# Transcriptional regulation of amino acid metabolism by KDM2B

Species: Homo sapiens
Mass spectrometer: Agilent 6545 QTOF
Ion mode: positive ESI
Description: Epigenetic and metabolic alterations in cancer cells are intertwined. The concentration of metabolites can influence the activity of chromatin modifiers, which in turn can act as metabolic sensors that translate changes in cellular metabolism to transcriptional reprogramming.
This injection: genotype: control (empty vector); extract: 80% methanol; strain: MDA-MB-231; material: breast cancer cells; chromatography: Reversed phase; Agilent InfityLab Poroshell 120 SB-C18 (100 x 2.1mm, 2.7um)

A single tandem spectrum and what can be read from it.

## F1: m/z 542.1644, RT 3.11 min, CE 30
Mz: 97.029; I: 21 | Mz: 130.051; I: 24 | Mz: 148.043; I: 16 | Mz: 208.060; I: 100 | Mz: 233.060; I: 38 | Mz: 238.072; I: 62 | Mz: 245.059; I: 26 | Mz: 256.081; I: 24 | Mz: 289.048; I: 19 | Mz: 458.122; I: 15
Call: Low-mass fragments fit 130.051 C5H8NO3+, 97.029 C5H5O2+. Formula: undetermined. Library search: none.
